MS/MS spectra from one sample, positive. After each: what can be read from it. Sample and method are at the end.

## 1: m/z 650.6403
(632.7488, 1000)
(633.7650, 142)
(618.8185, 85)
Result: Best ion formula, uncertain: C42H84NO3+. Retention 3976 s.

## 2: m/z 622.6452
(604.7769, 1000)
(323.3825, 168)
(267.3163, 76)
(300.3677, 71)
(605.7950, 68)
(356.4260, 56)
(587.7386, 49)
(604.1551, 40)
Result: Best ion formula, uncertain: C41H84NO2+. This scan alone may not settle the call. Retention 3976 s.

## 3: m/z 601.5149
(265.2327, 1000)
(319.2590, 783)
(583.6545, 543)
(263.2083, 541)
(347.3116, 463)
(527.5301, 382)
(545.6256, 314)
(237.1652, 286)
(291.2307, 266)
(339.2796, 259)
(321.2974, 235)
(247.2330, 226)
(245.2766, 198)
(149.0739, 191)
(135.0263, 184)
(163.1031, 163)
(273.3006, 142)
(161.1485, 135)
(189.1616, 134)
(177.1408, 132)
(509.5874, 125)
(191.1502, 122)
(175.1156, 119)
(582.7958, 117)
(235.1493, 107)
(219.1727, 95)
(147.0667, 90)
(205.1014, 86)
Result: Best ion formula, uncertain: C39H69O4+. Retention 3977 s.

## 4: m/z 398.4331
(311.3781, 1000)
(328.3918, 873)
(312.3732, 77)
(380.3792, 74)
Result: The ion is C26H56NO+. This scan alone may not settle the call. Retention 3983 s.

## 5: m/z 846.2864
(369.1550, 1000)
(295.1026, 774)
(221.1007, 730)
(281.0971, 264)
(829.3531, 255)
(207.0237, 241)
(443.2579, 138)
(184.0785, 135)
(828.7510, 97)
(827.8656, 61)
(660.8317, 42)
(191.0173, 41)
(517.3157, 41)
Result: Reads as siloxane background ion. This scan alone may not settle the call. Retention 3985 s.

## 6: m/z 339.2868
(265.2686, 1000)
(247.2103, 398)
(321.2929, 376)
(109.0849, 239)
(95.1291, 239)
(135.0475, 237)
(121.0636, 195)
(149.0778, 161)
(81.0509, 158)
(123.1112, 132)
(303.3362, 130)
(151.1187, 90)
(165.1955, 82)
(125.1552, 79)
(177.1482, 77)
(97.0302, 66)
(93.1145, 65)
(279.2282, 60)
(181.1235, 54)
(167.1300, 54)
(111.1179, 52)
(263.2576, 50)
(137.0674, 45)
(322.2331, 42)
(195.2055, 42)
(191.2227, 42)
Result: The ion is C21H39O3+. This scan alone may not settle the call. Much of the strong signal is not assigned to this ion. Retention 3987 s.

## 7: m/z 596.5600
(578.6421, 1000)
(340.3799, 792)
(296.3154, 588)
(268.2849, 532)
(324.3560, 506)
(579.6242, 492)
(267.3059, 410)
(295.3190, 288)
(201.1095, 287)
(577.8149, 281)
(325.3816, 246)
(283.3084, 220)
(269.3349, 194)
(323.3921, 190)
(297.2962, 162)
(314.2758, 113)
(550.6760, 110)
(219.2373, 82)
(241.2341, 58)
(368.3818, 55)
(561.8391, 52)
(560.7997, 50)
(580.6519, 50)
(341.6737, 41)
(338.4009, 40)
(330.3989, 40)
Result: Best ion formula, uncertain: C37H74NO4+. This scan alone may not settle the call. Retention 3990 s.

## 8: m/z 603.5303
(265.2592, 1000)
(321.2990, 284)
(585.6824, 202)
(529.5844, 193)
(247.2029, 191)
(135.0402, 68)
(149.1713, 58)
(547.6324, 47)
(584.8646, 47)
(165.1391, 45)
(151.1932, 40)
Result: Best ion formula, uncertain: C39H71O4+. Retention 3997 s.

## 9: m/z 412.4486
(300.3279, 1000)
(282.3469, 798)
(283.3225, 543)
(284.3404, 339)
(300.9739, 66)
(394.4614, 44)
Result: The ion is C27H58NO+. This scan alone may not settle the call. Retention 4010 s.

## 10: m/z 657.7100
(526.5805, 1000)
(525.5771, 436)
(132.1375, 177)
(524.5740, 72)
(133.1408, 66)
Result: Reads as inorganic or metal-containing ion. Retention 4014 s.

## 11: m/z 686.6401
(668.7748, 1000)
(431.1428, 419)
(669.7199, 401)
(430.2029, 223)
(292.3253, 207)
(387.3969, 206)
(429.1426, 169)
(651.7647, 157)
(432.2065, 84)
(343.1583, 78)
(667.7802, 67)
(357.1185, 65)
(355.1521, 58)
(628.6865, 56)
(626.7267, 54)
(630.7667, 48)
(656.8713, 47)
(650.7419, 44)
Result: Best ion formula, uncertain: C45H84NO3+. This scan alone may not settle the call. Much of the strong signal is not assigned to this ion. Retention 4015 s.

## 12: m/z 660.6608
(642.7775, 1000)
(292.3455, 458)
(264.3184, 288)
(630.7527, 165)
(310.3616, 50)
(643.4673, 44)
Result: The ion is C44H86NO2+. This scan alone may not settle the call. Much of the strong signal is not assigned to this ion. Retention 4032 s.

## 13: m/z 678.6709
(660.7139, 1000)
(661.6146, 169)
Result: Best ion formula, uncertain: C44H88NO3+. This scan alone may not settle the call. Much of the strong signal is not assigned to this ion. Retention 4037 s.

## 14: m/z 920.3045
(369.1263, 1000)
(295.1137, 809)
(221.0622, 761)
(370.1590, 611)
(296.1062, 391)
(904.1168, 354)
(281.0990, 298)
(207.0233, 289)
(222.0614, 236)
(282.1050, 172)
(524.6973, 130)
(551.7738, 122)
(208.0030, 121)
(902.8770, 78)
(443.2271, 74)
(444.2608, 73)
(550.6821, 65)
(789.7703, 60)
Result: Reads as siloxane background ion. This scan alone may not settle the call. Retention 4043 s.

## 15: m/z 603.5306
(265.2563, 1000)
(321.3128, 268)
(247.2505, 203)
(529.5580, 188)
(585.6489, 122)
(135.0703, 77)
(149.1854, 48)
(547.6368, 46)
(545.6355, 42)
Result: Best ion formula, uncertain: C39H71O4+. Retention 4060 s.

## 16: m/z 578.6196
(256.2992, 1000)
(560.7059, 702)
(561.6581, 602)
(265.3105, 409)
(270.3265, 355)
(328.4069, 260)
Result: Best ion formula, uncertain: C39H80NO+. Retention 4062 s.

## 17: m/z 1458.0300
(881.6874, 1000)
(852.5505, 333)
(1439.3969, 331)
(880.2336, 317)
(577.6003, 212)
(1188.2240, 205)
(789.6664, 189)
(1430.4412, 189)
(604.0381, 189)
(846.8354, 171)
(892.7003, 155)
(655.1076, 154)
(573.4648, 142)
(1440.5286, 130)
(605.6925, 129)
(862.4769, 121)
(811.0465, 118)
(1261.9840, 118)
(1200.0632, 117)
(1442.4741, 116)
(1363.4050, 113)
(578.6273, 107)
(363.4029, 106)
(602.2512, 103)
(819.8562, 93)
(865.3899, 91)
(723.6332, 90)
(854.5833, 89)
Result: Best ion formula, uncertain: C81H151O17P2+. This ion alone may not settle the call. Much of the strong signal is not assigned to this ion. Retention 4084 s.

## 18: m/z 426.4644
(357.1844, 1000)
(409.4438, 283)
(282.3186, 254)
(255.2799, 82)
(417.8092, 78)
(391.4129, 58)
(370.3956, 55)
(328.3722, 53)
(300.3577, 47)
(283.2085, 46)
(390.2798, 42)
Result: The ion is C28H60NO+. This scan alone may not settle the call. Much of the strong signal is not assigned to this ion. Retention 4085 s.

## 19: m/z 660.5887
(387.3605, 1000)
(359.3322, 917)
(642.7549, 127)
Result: Best ion formula, uncertain: C42H78NO4+. Retention 4091 s.

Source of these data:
Sample origin: Homo sapiens
Mass spectrometer: LTQ Orbitrap Velos
This injection: method: lipidomics, positive mode, LC-MS/MS, LTQ Orbitrap Velos; time: 48 h; material: primary human airway epithelial cells; treatment: icMERS-CoV infection; extract: MPLEx chloroform/methanol, lipid phase
Title: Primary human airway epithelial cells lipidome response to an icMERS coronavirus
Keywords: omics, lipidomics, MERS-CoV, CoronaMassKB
